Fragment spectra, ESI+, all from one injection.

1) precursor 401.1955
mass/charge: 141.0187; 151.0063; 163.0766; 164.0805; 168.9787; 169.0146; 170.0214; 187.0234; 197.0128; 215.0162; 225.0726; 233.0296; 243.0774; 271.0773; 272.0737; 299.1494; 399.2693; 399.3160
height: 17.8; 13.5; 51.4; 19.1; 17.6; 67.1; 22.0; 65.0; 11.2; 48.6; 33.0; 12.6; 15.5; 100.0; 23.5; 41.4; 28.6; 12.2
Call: Best ion formula, uncertain: C23H29O6+. A better scan would help confirm this. Much of the strong signal is not assigned to this ion. RT 391 s.

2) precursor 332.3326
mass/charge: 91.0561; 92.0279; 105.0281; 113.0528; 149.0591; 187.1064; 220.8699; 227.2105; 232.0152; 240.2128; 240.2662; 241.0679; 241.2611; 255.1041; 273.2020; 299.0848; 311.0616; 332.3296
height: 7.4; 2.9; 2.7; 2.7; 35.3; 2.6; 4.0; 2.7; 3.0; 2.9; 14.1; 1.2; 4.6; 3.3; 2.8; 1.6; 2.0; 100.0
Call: Composition C23H42N+; not identified further. A better scan would help confirm this. RT 392 s.

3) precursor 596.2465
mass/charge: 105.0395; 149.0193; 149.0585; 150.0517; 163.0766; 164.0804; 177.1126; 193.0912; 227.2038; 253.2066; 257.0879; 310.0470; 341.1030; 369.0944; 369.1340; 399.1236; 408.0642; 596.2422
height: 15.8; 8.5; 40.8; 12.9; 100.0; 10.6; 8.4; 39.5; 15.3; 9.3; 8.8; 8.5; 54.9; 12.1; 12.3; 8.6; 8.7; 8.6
annotation: -; -; C9H9O2+; -; C10H11O2+; -; C8H17O4+; -; -; -; C8H17O9+; -; C19H17O6+; C20H17O7+; C21H21O6+; -; -; C32H38NO10+ precursor
Call: Likely formula C32H34O10 ([M+NH4]+, ion C32H38NO10+). A better scan would help confirm this. RT 392 s.

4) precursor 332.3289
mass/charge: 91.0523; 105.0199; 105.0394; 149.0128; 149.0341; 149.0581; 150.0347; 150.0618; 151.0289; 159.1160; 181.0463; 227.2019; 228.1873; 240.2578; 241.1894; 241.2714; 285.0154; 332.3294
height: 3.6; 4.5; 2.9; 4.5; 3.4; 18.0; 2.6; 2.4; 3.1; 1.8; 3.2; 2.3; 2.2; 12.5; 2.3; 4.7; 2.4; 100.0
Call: Composition C23H42N+; not identified further. A better scan would help confirm this. RT 393 s.

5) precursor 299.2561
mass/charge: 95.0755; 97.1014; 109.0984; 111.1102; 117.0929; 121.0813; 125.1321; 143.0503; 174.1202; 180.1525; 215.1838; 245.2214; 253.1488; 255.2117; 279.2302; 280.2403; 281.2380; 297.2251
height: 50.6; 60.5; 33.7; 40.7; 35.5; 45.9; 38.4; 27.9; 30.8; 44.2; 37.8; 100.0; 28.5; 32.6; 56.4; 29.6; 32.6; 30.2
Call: By mass alone: 125.1321 C9H17+, 97.1014 C7H13+. No formula scored well. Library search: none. RT 393 s.

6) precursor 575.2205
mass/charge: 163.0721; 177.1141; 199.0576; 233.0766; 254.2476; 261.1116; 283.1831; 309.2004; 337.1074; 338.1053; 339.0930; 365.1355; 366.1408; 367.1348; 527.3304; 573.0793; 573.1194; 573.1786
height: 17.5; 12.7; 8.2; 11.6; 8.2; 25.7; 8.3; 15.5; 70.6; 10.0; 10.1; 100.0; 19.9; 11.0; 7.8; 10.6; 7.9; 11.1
annotation: C8H12NaO2+; -; C7H12NaO5+; C11H14NaO4+; -; -; -; -; -; -; -; -; -; -; -; -; -; -
Call: Likely formula C31H36O9 ([M+Na]+, ion C31H36NaO9+). A better scan would help confirm this. RT 396 s.

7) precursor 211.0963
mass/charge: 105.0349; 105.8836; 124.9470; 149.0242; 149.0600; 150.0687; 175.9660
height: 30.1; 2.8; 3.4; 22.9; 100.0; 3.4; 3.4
annotation: C7H5O+ benzoyl; -; -; C8H5O3+ loss of C3H10O; C9H9O2+ (*CCOC(=O)c1ccccc1); -; -
Call: [M+H]+ of C11H14O4, probably 2-(2-Hydroxyethoxy)ethyl benzoate, O=C(OCCOCCO)c1ccccc1. Likely class: Benzene and substituted derivatives. RT 396 s.
Possible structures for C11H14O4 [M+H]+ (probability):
- 2-(2-Hydroxyethoxy)ethyl benzoate, O=C(OCCOCCO)c1ccccc1, p=0.73
- something else, p=0.27

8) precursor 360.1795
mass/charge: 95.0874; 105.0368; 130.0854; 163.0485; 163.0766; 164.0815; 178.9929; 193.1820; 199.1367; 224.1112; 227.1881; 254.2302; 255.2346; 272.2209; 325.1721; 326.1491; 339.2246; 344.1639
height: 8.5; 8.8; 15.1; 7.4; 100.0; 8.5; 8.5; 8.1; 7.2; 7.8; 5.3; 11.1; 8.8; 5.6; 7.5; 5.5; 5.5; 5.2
annotation: -; -; C6H12NO2+; -; C10H11O2+; -; -; -; -; -; -; -; -; -; -; -; -; -
Call: Best ion formula, uncertain: C20H26NO5+. RT 397 s.
Possible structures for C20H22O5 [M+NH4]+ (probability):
- Di(propylene glycol) dibenzoate, CC(COCC(C)OC(=O)c1ccccc1)OC(=O)c1ccccc1, p=0.11
- something else, p=0.89

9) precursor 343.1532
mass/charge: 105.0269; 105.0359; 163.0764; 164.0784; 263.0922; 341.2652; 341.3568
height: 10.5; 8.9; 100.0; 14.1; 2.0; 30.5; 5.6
annotation: -; -; C10H11O2+; -; -; -; -
Call: Tentatively Di(propylene glycol) dibenzoate, CC(COCC(C)OC(=O)c1ccccc1)OC(=O)c1ccccc1 (C20H22O5, [M+H]+). A better scan would help confirm this. RT 400 s.
Possible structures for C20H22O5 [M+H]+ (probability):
- Di(propylene glycol) dibenzoate, CC(COCC(C)OC(=O)c1ccccc1)OC(=O)c1ccccc1, p=0.60
- 2-(2-benzoyloxypropoxy)propyl benzoate, CC(COC(=O)c1ccccc1)OCC(C)OC(=O)c1ccccc1, p=0.06
- 3-(3-benzoyloxypropoxy)propyl benzoate, O=C(OCCCOCCCOC(=O)c1ccccc1)c1ccccc1, p=0.04
- something else, p=0.30

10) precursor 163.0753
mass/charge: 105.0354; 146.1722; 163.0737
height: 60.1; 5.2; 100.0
annotation: C7H5O+ loss of C3H6O; -; C10H11O2+ precursor
Call: Composition C10H11O2+; not identified further. A better scan would help confirm this. RT 400 s.
Possible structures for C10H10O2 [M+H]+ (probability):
- Benzoylacetone, CC(=O)CC(=O)c1ccccc1, p=0.26
- Allyl benzoate, C=CCOC(=O)c1ccccc1, p=0.19
- something else, p=0.55

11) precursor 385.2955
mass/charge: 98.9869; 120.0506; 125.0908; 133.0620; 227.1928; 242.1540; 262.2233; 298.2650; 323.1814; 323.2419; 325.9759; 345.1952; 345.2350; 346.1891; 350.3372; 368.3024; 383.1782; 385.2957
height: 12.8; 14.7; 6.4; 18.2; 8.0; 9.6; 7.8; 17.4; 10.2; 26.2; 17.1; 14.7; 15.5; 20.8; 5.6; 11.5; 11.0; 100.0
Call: Best ion formula, uncertain: C22H41O5+. A better scan would help confirm this. Much of the strong signal is not assigned to this ion. RT 401 s.

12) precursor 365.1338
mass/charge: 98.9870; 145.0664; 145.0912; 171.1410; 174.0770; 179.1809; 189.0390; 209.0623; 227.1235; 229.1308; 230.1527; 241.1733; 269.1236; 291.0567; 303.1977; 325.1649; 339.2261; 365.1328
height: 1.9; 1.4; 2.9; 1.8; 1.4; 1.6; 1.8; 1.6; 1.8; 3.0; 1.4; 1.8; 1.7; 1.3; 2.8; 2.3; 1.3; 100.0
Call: Composition C20H22NaO5+; not identified further. Another ion of the same compound would help confirm this. RT 403 s.

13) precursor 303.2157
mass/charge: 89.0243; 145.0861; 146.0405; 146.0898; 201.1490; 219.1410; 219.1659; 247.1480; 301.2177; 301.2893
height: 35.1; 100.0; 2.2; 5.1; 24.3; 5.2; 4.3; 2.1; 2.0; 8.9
annotation: C3H5O3+; C7H13O3+; -; -; C11H21O3+; -; -; -; -; -
Call: Tentatively dibutyl 2-butoxybutanedioate, CCCCOC(=O)CC(OCCCC)C(=O)OCCCC (C16H30O5, [M+H]+). A better scan would help confirm this. RT 404 s.
Possible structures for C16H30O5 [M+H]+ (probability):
- dibutyl 2-butoxybutanedioate, CCCCOC(=O)CC(OCCCC)C(=O)OCCCC, p=0.67
- bis(2-methylpropyl) 2-(2-methylpropoxy)butanedioate, CC(C)COC(=O)CC(OCC(C)C)C(=O)OCC(C)C, p=0.03
- something else, p=0.30

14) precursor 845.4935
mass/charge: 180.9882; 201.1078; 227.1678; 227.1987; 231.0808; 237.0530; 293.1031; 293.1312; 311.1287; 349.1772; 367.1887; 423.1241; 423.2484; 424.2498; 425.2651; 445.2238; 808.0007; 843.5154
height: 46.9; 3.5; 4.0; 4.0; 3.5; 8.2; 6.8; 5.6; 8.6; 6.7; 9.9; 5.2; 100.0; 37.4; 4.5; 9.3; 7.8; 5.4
annotation: C4H6O6P+; -; -; -; -; -; C15H17O6+; -; -; -; -; -; -; -; -; -; -; -
Call: Best ion formula, uncertain: C40H79O14P2+. RT 408 s.

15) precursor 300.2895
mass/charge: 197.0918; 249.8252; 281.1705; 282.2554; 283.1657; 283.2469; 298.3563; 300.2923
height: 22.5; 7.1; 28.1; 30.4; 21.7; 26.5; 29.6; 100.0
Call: Best ion formula, uncertain: C18H38NO2+. RT 408 s.

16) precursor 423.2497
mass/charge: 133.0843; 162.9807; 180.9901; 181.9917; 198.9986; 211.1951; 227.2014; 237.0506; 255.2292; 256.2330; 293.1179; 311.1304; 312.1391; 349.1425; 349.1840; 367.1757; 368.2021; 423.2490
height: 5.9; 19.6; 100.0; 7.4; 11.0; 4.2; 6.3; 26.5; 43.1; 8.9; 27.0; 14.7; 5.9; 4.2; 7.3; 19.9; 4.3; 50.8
annotation: C6H13O3+; C4H4O5P+; C4H6O6P+; -; C4H8O7P+; -; C14H27O2+; C8H14O6P+; C16H31O2+; -; C12H22O6P+; -; -; -; -; -; -; C20H40O7P+ precursor
Call: Best ion formula, uncertain: C20H40O7P+. RT 409 s.
Possible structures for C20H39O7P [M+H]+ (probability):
- dibutyl 2-dibutoxyphosphorylbutanedioate, CCCCOC(=O)CC(C(=O)OCCCC)P(=O)(OCCCC)OCCCC, p=0.38
- something else, p=0.62

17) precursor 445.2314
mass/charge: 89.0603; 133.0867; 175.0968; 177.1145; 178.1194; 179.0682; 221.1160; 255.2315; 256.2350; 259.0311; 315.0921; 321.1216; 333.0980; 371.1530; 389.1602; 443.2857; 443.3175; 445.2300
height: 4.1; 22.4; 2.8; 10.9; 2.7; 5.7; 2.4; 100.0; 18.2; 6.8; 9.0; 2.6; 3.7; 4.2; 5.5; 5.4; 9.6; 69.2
annotation: C4H9O2+; C6H13O3+; -; -; -; C8H12NaO3+; -; C16H31O2+; -; -; -; -; -; -; -; -; -; C20H39NaO7P+ precursor
Call: [M+Na]+ of C20H39O7P, probably dibutyl 2-dibutoxyphosphorylbutanedioate, CCCCOC(=O)CC(C(=O)OCCCC)P(=O)(OCCCC)OCCCC. Another ion of the same compound would help confirm this. RT 409 s.

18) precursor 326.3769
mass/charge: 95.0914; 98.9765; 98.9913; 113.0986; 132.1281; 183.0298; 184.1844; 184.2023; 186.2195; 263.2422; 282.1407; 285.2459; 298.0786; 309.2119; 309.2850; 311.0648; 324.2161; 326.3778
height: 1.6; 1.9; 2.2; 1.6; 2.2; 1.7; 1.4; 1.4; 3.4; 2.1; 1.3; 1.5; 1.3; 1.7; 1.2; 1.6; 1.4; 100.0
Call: Best ion formula, uncertain: C22H48N+. RT 409 s.

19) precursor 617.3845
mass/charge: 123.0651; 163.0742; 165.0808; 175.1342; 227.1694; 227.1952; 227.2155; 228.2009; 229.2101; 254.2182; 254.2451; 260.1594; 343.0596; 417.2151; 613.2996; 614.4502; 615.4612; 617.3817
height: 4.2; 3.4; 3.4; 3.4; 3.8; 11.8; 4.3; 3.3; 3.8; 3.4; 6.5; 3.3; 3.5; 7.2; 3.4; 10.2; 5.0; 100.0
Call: Best ion formula, uncertain: C30H58NaO11+. This spectrum alone may not be enough to confirm it. RT 411 s.

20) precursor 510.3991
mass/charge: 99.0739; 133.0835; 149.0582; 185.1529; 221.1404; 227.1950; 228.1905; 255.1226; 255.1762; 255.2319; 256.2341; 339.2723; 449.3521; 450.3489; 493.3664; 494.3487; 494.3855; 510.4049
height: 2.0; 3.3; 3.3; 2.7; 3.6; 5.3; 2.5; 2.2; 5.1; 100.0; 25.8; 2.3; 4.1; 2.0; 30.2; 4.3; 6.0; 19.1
annotation: -; -; -; -; -; -; -; -; C18H23O+; C16H31O2+; -; -; C24H49O7+ loss of C2H7NO; -; -; -; -; C26H56NO8+ precursor
Call: Tentatively CCCCCCCCCCCCCC(=O)OCCOCCOCCOCCOCCOCCO or a related isomer (C26H52O8, [M+NH4]+). Likely class: Fatty Acyls. RT 421 s.
Possible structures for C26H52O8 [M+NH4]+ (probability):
- CCCCCCCCCCCCCC(=O)OCCOCCOCCOCCOCCOCCO, p=0.56
- something else, p=0.44

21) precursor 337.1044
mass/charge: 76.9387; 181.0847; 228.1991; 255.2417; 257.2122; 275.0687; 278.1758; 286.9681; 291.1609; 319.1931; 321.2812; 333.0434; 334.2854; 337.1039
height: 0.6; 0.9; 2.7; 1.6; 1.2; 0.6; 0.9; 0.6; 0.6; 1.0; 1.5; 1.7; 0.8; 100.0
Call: Best ion formula, uncertain: C18H18NaO5+. Another ion of the same compound would help confirm this. RT 423 s.

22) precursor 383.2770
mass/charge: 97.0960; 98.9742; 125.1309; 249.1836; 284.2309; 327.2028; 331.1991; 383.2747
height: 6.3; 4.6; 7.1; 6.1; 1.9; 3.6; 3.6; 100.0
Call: Composition C20H40NaO5+; not identified further. Another ion of the same compound would help confirm this. RT 423 s.

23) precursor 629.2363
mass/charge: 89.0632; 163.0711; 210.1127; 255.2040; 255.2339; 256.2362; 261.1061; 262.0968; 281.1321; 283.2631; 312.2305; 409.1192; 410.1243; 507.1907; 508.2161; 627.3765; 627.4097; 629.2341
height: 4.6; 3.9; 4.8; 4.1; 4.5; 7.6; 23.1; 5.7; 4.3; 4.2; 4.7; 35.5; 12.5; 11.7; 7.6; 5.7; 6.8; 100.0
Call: Best ion formula, uncertain: C36H37O10+. Another ion of the same compound would help confirm this. RT 423 s.

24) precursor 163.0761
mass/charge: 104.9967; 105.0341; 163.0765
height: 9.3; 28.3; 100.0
annotation: -; C7H5O+ loss of C3H6O; C10H11O2+ precursor
Call: Composition C10H11O2+; not identified further. RT 424 s.
Possible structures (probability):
- Benzoylacetone, CC(=O)CC(=O)c1ccccc1 as [M+H]+, p=0.16
- Allyl benzoate, C=CCOC(=O)c1ccccc1 as [M+H]+, p=0.16
- 3-hydroxypropyl benzoate, O=C(OCCCO)c1ccccc1 as [M+H-H2O]+, p=0.05
- something else, p=0.63

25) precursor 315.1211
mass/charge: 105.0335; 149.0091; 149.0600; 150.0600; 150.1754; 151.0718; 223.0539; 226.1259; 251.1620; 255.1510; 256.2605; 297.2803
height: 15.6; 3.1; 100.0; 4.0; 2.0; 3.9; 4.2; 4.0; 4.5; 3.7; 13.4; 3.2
annotation: C7H5O+; -; C9H9O2+; -; -; -; -; -; -; -; -; -
Call: Tentatively Diethylene glycol dibenzoate, O=C(OCCOCCOC(=O)c1ccccc1)c1ccccc1 (C18H18O5, [M+H]+). A better scan would help confirm this. RT 425 s.
Possible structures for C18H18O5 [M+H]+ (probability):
- Diethylene glycol dibenzoate, O=C(OCCOCCOC(=O)c1ccccc1)c1ccccc1, p=0.62
- something else, p=0.38

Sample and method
Organism or sample type: Homo sapiens
MS platform: maXis
Method: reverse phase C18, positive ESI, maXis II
Clinical group: deceased
Material: skin swab
Treatment: decomposition of donor body outdoors
Extract: 80% methanol
Study: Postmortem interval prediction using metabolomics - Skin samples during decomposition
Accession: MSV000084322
